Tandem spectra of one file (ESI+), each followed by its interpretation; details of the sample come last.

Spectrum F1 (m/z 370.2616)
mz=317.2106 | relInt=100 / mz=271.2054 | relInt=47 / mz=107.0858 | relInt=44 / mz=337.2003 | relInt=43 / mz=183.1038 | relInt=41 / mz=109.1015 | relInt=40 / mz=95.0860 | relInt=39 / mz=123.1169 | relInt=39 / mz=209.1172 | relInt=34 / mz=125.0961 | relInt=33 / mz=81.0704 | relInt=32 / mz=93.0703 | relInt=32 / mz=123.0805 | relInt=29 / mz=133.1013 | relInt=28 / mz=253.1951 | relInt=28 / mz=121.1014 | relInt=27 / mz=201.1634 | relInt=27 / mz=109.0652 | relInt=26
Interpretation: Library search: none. No formula scored well. Fragments with one fitting formula: 125.0961 C8H13O+, 123.1169 C9H15+, 123.0805 C8H11O+, 121.1014 C9H13+, 109.1015 C8H13+, 109.0652 C7H9O+, 107.0858 C8H11+, 95.0860 C7H11+, 93.0703 C7H9+, 81.0704 C6H9+. Elutes at 239 s.

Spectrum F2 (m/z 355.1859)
mz=337.1769 | relInt=100 | label=C20H26NaO3+ loss of H2O / mz=355.1868 | relInt=79 | label=precursor / mz=338.1799 | relInt=29 / mz=99.0445 | relInt=24 | label=C5H7O2+ / mz=95.0861 | relInt=18 | label=C7H11+ / mz=81.0705 | relInt=15 | label=C6H9+ / mz=109.1015 | relInt=12 | label=C8H13+ / mz=107.0859 | relInt=12 | label=C8H11+ / mz=109.0651 | relInt=12 | label=C7H9O+ / mz=95.0495 | relInt=11 | label=C6H7O+ / mz=123.0804 | relInt=11 | label=C8H11O+ / mz=93.0703 | relInt=10 | label=C7H9+ / mz=125.0963 | relInt=10 | label=C8H13O+ / mz=137.0597 | relInt=10 | label=C8H9O2+ / mz=133.1013 | relInt=9 / mz=97.0654 | relInt=9 | label=C6H9O+ / mz=111.0810 | relInt=9 | label=C7H11O+ / mz=135.0807 | relInt=8 | label=C9H11O+
Interpretation: Tentative composition C20H28NaO4+. This ion alone may not settle the call. (p = 0.65). Elutes at 241 s.

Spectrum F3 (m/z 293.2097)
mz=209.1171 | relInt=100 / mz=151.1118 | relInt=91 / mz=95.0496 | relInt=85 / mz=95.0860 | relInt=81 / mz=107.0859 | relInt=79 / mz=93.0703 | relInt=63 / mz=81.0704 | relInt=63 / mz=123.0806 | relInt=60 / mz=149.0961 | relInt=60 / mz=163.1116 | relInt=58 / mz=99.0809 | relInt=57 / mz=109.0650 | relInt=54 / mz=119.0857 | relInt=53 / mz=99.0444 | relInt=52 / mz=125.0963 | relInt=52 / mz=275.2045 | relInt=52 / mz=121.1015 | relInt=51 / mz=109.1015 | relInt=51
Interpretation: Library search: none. Tentative formulas, best first: C18H29O3+ (95% of fragment height). Fragments with one fitting formula: 151.1118 C10H15O+, 149.0961 C10H13O+, 125.0963 C8H13O+, 123.0806 C8H11O+, 121.1015 C9H13+, 119.0857 C9H11+, 109.1015 C8H13+, 109.0650 C7H9O+, 107.0859 C8H11+, 99.0809 C6H11O+, 99.0444 C5H7O2+, 95.0860 C7H11+, 95.0496 C6H7O+, 93.0703 C7H9+, 81.0704 C6H9+. Elutes at 246 s.

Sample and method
Source given for the study: environmental samples
Acquired on: Q Exactive
Preparation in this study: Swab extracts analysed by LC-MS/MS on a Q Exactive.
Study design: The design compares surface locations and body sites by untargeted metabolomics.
Run details: area: Driver; material: car surface swab
Dataset: MS Human habitat Group 3
Accession: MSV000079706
